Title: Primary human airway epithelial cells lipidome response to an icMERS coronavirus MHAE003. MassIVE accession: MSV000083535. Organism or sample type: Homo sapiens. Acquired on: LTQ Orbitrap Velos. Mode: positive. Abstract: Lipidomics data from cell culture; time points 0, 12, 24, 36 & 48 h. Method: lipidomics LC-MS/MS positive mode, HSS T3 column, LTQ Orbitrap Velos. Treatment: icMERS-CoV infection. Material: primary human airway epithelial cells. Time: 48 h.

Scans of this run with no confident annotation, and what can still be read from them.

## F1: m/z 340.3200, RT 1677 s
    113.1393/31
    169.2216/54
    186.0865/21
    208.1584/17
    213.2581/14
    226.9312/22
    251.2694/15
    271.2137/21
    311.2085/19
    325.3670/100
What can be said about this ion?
The ion is C21H42NO2+. This scan alone may not settle the call. Some main peaks are unassigned, so the spectrum may be mixed.

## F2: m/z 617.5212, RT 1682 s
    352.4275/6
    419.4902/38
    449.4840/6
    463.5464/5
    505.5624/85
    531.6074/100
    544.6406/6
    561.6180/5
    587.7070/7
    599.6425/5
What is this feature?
Reads as inorganic or metal-containing ion. This scan alone may not settle the call.

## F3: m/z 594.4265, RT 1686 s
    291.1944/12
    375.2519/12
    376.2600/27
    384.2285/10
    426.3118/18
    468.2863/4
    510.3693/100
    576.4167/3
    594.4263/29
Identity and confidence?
Candidate ion formulas, none certain: C34H61NO5P+ (100% of fragment height); C36H56N3O4+ (100% of fragment height). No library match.

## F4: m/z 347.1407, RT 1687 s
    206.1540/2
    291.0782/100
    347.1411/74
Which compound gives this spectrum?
Tentative composition C19H24O4P+. Possibly formed in the source.
Annotated peaks: 347.1411: precursor | 291.0782: C15H16O4P+

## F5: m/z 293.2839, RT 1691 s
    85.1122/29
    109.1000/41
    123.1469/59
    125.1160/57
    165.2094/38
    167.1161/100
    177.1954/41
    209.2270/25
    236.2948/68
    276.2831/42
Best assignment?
The ion is C20H37O+. This scan alone may not settle the call. Some main peaks are unassigned, so the spectrum may be mixed.

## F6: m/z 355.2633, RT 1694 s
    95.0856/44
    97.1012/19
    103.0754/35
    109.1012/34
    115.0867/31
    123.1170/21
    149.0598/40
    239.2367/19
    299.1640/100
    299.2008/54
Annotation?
Tentative composition C24H35O2+.
Annotated peaks: 299.2008: C20H27O2+ | 239.2367: C16H31O+ | 149.0598: C9H9O2+ | 123.1170: C9H15+ | 109.1012: C8H13+ | 103.0754: C5H11O2+ | 97.1012: C7H13+ | 95.0856: C7H11+

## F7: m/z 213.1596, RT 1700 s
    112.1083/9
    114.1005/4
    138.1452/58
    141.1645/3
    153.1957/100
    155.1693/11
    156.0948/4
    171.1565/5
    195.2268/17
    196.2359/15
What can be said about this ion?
The ion is C11H21N2O2+. This scan alone may not settle the call. Some main peaks are unassigned, so the spectrum may be mixed.

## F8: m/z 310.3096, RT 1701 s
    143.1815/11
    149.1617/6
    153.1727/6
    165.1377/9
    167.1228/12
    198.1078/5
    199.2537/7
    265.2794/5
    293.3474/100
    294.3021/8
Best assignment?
Tentative composition C20H40NO+. This scan alone may not settle the call. Some main peaks are unassigned, so the spectrum may be mixed.

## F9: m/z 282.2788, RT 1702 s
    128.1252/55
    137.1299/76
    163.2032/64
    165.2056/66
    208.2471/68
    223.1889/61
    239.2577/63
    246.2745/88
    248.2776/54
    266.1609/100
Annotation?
Tentative composition C18H36NO+. Some main peaks are unassigned, so the spectrum may be mixed.

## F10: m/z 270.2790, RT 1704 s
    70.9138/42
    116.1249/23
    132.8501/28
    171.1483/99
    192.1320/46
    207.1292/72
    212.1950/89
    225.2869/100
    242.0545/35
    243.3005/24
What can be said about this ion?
Tentative composition C17H36NO+. This scan alone may not settle the call.

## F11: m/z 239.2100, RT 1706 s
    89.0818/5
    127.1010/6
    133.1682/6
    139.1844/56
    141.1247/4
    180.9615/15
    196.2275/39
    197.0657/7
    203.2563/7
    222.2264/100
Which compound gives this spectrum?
The ion is C14H27N2O+. This scan alone may not settle the call. Some main peaks are unassigned, so the spectrum may be mixed.

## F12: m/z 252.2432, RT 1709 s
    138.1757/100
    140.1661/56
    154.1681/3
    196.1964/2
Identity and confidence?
The ion is C15H30N3+. This scan alone may not settle the call. Some main peaks are unassigned, so the spectrum may be mixed.

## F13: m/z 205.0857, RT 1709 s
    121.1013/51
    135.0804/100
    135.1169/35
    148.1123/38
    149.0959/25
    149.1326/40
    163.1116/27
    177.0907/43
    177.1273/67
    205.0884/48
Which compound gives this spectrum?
The ion is C12H13O3+.

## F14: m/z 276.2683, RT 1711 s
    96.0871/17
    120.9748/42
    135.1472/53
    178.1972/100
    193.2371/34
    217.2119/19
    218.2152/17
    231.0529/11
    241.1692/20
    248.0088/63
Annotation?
Tentative composition C19H34N+. This scan alone may not settle the call. Some main peaks are unassigned, so the spectrum may be mixed.

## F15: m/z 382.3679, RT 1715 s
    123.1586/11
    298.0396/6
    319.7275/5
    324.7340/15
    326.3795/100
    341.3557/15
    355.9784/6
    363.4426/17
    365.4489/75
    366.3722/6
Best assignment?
Tentative composition C24H48NO2+.

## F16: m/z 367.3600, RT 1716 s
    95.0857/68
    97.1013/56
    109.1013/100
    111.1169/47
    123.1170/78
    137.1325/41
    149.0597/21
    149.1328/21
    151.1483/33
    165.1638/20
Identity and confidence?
Small ions: 165.1638 C12H21+, 151.1483 C11H19+, 149.1328 C11H17+, 137.1325 C10H17+, 123.1170 C9H15+, 111.1169 C8H15+, 109.1013 C8H13+, 97.1013 C7H13+, 95.0857 C7H11+. No formula scored well. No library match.

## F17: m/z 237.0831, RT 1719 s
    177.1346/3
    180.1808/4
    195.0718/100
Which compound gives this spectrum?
Likely calcium adduct ion: CaC8H21O3S+. This scan alone may not settle the call.

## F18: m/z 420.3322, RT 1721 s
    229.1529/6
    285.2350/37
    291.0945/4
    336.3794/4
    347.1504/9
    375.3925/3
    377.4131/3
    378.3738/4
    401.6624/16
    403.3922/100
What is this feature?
Tentative composition C22H46NO6+. This scan alone may not settle the call.

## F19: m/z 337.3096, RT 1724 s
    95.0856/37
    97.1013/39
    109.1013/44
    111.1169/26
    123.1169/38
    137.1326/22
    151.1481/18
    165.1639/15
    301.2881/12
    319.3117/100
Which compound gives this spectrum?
The ion is C22H41O2+. Class: Fatty Acyls.
Annotated peaks: 301.2881: C22H37+ | 165.1639: C12H21+ | 151.1481: C11H19+ | 137.1326: C10H17+ | 123.1169: C9H15+ | 111.1169: C8H15+ | 109.1013: C8H13+ | 97.1013: C7H13+ | 95.0856: C7H11+

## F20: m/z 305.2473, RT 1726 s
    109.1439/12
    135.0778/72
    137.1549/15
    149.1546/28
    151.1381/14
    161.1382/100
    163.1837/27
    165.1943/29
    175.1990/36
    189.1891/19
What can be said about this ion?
The ion is C20H33O2+. This scan alone may not settle the call. Some main peaks are unassigned, so the spectrum may be mixed.

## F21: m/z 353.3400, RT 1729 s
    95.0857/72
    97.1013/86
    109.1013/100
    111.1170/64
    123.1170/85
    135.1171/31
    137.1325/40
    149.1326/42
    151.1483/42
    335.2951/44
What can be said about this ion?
Ion C23H45O2+, likely [M+H]+ of C23H44O2; structure open.
Annotated peaks: 151.1483: C11H19+ | 149.1326: C11H17+ | 137.1325: C10H17+ | 135.1171: C10H15+ | 123.1170: C9H15+ | 111.1170: C8H15+ | 109.1013: C8H13+ | 97.1013: C7H13+ | 95.0857: C7H11+

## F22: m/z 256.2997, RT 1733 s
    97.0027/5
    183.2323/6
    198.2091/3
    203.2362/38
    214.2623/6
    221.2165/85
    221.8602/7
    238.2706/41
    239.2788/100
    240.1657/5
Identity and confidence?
Tentative composition C17H38N+. Some main peaks are unassigned, so the spectrum may be mixed.

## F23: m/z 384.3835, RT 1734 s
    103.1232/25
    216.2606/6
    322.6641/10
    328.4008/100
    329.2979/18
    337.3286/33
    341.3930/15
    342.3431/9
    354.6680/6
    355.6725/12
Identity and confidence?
The ion is C24H50NO2+. Some main peaks are unassigned, so the spectrum may be mixed.

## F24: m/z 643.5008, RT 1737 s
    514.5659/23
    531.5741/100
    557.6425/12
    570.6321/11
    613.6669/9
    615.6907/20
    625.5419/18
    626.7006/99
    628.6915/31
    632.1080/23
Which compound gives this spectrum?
Reads as inorganic or metal-containing ion. This scan alone may not settle the call.

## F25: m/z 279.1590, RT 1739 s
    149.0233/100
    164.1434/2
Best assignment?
[M+H]+ of C16H22O4; a weak lead is Dibutyl phthalate, CCCCOC(=O)c1ccccc1C(=O)OCCCC or something close to it.
Structure candidates for C16H22O4 [M+H]+, most likely first: 0.52 Dibutyl phthalate, CCCCOC(=O)c1ccccc1C(=O)OCCCC | 0.07 Diisobutyl phthalate, CC(C)COC(=O)c1ccccc1C(=O)OCC(C)C | 0.05 MEHP, CCCCC(CC)COC(=O)c1ccccc1C(=O)O | 0.36 other
Annotated peaks: 149.0233: C8H5O3+

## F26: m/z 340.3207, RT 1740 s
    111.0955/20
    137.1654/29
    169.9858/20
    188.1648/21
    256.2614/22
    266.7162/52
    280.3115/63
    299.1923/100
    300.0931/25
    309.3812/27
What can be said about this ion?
Tentative composition C21H42NO2+. Some main peaks are unassigned, so the spectrum may be mixed.

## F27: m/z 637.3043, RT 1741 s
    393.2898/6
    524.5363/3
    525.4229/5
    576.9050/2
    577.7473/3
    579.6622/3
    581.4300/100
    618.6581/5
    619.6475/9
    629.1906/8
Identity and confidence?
Tentative composition C33H51O8P2+. This scan alone may not settle the call.

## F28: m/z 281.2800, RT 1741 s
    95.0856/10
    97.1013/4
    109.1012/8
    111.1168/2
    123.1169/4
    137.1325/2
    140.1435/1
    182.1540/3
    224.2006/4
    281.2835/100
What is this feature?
No formula scored well. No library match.

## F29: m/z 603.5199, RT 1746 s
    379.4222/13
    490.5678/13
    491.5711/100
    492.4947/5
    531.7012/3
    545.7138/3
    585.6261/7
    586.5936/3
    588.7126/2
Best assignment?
Reads as inorganic or metal-containing ion. This scan alone may not settle the call.

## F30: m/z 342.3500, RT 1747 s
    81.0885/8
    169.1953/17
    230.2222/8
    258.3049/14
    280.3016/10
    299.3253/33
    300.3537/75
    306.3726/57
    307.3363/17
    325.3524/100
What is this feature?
Mass differences fit HCl to 306.3726. Small ions: 169.1953 C12H25+. No formula scored well. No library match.

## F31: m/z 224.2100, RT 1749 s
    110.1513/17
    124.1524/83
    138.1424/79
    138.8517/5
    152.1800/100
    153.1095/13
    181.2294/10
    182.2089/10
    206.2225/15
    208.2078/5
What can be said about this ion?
Tentative composition C13H26N3+. This scan alone may not settle the call. Some main peaks are unassigned, so the spectrum may be mixed.

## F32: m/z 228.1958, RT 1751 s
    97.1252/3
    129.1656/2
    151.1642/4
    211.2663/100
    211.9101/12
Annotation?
Tentative composition C13H26NO2+. Some main peaks are unassigned, so the spectrum may be mixed.

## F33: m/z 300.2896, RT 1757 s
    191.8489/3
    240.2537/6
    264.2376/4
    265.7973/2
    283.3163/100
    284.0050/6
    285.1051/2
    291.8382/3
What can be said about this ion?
The ion is C18H38NO2+. Some main peaks are unassigned, so the spectrum may be mixed.

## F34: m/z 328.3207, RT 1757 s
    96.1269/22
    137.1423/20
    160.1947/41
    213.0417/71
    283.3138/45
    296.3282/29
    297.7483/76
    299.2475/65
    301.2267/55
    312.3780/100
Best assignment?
The ion is C20H42NO2+. Some main peaks are unassigned, so the spectrum may be mixed.
